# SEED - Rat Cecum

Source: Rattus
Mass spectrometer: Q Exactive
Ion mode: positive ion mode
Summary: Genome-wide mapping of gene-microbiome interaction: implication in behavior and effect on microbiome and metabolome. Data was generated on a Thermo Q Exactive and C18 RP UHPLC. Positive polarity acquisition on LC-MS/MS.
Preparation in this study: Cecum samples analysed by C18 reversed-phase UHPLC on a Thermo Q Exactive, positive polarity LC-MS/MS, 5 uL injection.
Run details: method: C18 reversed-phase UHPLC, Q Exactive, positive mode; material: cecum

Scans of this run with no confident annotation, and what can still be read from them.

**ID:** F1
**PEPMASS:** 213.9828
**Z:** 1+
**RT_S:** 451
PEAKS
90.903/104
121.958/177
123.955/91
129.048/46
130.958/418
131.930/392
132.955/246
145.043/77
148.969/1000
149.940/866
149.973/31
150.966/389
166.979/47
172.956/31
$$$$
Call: Likely inorganic or metal-containing ion. Confidence 0.80.

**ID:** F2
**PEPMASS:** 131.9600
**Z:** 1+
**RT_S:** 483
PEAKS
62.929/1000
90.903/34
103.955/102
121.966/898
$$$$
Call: Likely inorganic or metal-containing ion. Confidence 0.80.

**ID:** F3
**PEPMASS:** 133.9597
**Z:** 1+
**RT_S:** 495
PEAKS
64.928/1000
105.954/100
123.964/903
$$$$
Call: Likely inorganic or metal-containing ion. Confidence 0.80.

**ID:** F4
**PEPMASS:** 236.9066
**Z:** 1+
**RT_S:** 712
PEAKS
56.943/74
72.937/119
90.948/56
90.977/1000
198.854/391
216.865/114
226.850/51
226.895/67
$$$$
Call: Likely inorganic or metal-containing ion. Confidence 0.80.

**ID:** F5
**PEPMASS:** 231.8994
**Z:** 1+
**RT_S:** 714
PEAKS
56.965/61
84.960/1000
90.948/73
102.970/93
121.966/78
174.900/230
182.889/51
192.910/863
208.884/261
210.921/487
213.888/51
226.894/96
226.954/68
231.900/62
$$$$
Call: Likely inorganic or metal-containing ion. Confidence 0.80.

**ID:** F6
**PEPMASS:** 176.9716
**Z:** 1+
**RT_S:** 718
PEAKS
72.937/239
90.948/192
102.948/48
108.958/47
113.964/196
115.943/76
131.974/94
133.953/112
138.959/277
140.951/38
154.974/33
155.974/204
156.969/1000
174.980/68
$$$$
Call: Likely inorganic or metal-containing ion. Confidence 0.80.

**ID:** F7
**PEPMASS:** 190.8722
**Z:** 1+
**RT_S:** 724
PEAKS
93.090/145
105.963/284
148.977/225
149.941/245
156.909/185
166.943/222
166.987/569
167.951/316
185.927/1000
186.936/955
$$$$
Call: Likely inorganic or metal-containing ion. Confidence 0.80.

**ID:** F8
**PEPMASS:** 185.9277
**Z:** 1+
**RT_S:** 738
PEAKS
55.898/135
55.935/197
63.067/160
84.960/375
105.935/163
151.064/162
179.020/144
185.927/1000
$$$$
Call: Likely inorganic or metal-containing ion. Confidence 0.65.

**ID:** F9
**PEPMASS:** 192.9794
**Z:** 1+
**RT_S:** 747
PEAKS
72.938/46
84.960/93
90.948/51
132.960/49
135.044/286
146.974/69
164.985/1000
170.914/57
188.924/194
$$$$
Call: Likely inorganic or metal-containing ion. Confidence 0.80.
